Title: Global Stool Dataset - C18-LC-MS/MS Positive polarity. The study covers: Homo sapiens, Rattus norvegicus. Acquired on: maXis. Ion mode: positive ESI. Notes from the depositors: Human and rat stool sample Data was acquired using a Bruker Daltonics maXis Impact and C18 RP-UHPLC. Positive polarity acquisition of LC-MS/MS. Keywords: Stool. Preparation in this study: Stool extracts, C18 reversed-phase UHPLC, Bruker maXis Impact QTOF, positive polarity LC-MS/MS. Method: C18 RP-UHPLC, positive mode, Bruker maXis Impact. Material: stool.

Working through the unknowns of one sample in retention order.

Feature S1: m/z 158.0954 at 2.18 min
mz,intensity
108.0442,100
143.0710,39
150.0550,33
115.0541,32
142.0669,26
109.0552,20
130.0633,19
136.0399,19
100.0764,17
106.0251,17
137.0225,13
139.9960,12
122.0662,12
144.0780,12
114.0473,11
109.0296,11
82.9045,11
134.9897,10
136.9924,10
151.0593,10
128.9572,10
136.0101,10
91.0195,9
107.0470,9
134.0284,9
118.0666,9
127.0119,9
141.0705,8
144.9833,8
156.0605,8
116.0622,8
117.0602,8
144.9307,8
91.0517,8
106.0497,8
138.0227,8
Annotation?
The ion is C11H12N+. A better scan would help confirm this. Much of the strong signal is not assigned to this ion.

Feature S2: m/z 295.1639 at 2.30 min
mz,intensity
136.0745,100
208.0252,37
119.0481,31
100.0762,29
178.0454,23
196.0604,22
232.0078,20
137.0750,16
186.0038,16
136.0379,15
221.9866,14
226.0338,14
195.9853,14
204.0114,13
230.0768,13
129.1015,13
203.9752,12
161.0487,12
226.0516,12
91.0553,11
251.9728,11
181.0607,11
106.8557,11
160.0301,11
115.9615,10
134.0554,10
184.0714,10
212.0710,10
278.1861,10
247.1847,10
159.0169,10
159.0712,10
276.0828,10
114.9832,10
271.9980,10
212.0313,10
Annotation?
Best ion formula, uncertain: C15H23N2O4+. Much of the strong signal is not assigned to this ion.

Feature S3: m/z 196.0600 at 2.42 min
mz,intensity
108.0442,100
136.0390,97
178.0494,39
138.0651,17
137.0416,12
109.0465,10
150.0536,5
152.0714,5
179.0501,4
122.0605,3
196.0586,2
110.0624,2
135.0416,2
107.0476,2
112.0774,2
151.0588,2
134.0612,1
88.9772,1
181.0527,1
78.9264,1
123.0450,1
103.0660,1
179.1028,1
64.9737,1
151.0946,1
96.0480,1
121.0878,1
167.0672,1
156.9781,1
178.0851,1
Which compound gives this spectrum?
[M+H]+ of C9H9NO4, probably N-Acetyl Mesalazine, CC(=O)Nc1ccc(O)c(C(=O)O)c1. Likely class: Benzene and substituted derivatives. (p = 0.85).
Candidates for C9H9NO4 [M+H]+, with the chance of each: N-Acetyl Mesalazine, CC(=O)Nc1ccc(O)c(C(=O)O)c1 (0.85); none of these (0.15)
Peak assignments: 196.0586: precursor; 178.0494: C9H8NO3+ (H2O lost); 150.0536: C8H8NO2+ (CH2O2 lost); 136.0390: C7H6NO2+ (C2H4O2 lost); 108.0442: C6H6NO+ (C3H4O3 lost)

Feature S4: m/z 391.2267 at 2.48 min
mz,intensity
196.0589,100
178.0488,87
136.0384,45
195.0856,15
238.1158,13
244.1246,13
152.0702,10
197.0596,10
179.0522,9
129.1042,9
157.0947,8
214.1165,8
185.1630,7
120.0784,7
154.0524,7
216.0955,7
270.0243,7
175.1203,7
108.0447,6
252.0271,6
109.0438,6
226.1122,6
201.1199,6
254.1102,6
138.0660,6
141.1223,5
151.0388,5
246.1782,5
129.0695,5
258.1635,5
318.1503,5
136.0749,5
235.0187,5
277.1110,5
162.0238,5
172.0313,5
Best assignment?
Small ions: 129.0695 C10H9+, 108.0447 C6H6NO+.

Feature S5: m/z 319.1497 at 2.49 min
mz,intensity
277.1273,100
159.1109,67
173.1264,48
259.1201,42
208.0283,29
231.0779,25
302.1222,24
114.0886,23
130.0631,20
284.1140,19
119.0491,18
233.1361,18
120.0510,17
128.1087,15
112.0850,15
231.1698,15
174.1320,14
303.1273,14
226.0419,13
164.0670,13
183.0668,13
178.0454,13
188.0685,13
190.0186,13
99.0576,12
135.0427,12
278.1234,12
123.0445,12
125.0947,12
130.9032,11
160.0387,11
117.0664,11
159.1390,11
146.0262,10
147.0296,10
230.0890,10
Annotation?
Best ion formula, uncertain: C14H19N6O3+. A better scan would help confirm this. (p = 0.74).
Peak assignments: 302.1222: C14H16N5O3+ (NH3 lost); 284.1140: C14H14N5O2+ (H2O + NH3 lost); 278.1234: C12H16N5O3+ (C2H3N lost); 277.1273: C13H17N4O3+ (CH2N2 lost); 230.0890: C10H10N6O+•; 188.0685: C9H8N4O+•; 160.0387: C9H6NO2+; 135.0427: C8H7O2+; 125.0947: C8H13O+; 123.0445: C7H7O2+; 119.0491: C8H7O+; 117.0664: C4H9N2O2+

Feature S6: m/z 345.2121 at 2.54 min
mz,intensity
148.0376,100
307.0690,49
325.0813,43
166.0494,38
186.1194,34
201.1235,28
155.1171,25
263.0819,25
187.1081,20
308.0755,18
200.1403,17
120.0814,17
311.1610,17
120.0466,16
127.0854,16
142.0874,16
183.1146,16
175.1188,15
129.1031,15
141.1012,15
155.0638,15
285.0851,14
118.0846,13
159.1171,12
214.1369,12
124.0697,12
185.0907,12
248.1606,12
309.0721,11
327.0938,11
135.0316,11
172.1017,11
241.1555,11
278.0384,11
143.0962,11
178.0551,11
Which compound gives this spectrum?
The ion is C15H29N4O5+. A better scan would help confirm this.

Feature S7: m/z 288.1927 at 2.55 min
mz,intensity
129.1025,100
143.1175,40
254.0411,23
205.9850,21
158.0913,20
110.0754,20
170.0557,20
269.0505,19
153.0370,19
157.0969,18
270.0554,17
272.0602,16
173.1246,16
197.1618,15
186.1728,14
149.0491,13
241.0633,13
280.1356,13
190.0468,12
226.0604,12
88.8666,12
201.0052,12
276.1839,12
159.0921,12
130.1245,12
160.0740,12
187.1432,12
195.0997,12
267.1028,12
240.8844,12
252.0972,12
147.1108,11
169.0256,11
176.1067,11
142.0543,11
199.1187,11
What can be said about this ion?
Best ion formula, uncertain: C13H26N3O4+. A better scan would help confirm this. Much of the strong signal is not assigned to this ion.

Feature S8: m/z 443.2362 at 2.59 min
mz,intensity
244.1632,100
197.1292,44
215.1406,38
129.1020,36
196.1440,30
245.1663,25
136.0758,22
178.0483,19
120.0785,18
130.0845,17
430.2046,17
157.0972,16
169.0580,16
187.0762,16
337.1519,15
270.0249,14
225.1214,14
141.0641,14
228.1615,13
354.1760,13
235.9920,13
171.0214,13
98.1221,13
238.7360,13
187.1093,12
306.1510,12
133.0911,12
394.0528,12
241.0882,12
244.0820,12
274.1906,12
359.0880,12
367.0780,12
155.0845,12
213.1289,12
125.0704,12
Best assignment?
Small ions: 155.0845 C12H11+, 136.0758 C8H10NO+. Possible markers: 136.0758 (tyrosine immonium).

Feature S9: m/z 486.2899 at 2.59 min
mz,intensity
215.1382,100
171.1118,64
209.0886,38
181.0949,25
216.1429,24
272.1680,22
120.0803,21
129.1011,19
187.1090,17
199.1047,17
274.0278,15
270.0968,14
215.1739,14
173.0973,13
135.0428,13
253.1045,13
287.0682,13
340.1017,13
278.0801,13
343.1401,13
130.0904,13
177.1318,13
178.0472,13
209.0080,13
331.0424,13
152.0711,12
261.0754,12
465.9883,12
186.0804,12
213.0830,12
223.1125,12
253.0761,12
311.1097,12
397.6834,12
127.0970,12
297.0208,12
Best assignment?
Small ions: 152.0711 C8H10NO2+, 120.0803 C8H10N+. Possible markers: 120.0803 (phenylalanine immonium).

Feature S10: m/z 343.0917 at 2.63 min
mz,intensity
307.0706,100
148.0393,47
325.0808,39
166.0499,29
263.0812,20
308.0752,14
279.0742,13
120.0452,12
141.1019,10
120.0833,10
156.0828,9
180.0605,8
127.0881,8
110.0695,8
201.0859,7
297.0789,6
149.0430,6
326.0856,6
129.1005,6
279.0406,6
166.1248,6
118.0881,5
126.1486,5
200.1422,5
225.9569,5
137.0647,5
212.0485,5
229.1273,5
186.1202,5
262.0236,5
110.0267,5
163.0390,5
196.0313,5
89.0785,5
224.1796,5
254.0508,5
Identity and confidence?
Best ion formula, uncertain: C17H15N2O6+. (p = 0.53).
Peak assignments: 325.0808: C17H13N2O5+ (H2O lost); 307.0706: C17H11N2O4+ (2 H2O lost); 279.0742: C16H11N2O3+ (CH2O2 + H2O lost); 263.0812: C16H11N2O2+ (CH4O4 lost); 166.0499: C8H8NO3+; 163.0390: C9H7O3+; 148.0393: C8H6NO2+

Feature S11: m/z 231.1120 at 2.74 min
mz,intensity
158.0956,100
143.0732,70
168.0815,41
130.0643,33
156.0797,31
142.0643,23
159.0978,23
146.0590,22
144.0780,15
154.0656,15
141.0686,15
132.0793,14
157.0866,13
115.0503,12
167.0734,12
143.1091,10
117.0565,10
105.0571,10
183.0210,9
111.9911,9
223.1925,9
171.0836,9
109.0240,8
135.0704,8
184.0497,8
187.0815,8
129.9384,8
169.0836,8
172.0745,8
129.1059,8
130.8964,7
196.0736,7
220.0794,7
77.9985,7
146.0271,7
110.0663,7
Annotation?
[M+H]+ of C13H14N2O2; best candidate, uncertain: Tetrahydroharman-3-carboxylic acid, CC1NC(C(=O)O)Cc2c1[nH]c1ccccc21. Likely class: Harmala alkaloids. (p = 0.69).
Candidates for C13H14N2O2 [M+H]+, with the chance of each: Tetrahydroharman-3-carboxylic acid, CC1NC(C(=O)O)Cc2c1[nH]c1ccccc21 (0.69); CC1c2c([nH]c3ccccc23)CNC1C(=O)O (0.04); none of these (0.27)
Peak assignments: 196.0736: C13H10NO+ (H2O + NH3 lost); 172.0745: C11H10NO+ (C2H5NO lost); 167.0734: C12H9N+•; 158.0956: C11H12N+ (C2H3NO2 lost); 156.0797: C11H10N+ (C2H5NO2 lost); 154.0656: C11H8N+ (C2H7NO2 lost); 146.0590: C9H8NO+ (C4H7NO lost); 143.0732: C10H9N+•; 142.0643: C10H8N+ (C3H7NO2 lost); 141.0686: C11H9+ (C2H6N2O2 lost); 132.0793: C9H10N+ (C4H5NO2 lost); 130.0643: C9H8N+; 115.0503: C4H7N2O2+

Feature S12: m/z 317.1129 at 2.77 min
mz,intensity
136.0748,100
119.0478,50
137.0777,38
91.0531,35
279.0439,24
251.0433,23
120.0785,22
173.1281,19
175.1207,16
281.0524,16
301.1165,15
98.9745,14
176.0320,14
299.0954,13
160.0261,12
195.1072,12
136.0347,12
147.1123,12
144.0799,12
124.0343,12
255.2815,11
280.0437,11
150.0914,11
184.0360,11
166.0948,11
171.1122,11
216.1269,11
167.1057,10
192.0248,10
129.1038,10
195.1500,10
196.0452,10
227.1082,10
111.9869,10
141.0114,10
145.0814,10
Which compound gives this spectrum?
The ion is C16H17N2O5+. A better scan would help confirm this.

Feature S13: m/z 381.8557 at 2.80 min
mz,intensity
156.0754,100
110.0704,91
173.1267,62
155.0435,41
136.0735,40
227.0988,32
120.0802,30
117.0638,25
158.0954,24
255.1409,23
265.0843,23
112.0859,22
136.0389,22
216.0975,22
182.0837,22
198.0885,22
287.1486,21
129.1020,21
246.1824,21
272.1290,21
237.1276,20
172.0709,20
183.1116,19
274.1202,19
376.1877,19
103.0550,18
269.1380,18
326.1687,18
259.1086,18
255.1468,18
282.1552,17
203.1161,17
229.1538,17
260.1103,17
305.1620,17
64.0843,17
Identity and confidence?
Small ions: 158.0954 C11H12N+, 156.0754 C6H10N3O2+, 120.0802 C8H10N+, 112.0859 C5H10N3+, 110.0704 C5H8N3+. Possible markers: 120.0802 (phenylalanine immonium), 110.0704 (histidine immonium).

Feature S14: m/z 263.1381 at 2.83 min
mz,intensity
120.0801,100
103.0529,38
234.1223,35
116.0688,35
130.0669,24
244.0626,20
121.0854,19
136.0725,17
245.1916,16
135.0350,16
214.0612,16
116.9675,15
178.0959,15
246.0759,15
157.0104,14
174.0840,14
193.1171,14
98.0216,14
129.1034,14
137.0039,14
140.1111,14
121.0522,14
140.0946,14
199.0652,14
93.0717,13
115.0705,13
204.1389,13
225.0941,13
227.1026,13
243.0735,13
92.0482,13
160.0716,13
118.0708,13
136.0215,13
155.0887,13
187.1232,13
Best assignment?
Best ion formula, uncertain: C14H19N2O3+. Much of the strong signal is not assigned to this ion.

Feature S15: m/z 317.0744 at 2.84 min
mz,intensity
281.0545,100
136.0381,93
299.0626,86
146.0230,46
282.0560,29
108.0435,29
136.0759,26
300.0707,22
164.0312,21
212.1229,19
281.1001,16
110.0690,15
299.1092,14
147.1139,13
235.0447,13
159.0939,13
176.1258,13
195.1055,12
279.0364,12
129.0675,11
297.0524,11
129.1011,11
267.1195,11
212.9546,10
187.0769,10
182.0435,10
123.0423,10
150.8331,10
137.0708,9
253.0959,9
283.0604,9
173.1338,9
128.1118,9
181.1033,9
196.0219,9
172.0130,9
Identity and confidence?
Neutral losses: H2O to 299.0626. Small ions: 136.0759 C8H10NO+. Possible markers: 136.0759 (tyrosine immonium). Candidate ion formulas, none certain: C16H14FN2O2S+ (66% of fragment height).

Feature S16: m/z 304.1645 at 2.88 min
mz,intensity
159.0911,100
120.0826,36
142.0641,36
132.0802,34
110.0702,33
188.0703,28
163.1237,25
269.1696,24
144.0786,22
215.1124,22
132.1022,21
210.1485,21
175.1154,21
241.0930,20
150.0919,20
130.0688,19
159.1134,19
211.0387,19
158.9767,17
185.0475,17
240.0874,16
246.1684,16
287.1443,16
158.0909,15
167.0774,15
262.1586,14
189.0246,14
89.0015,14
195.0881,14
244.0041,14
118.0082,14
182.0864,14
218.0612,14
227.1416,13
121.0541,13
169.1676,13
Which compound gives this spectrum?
The ion is C16H22N3O3+. A better scan would help confirm this.
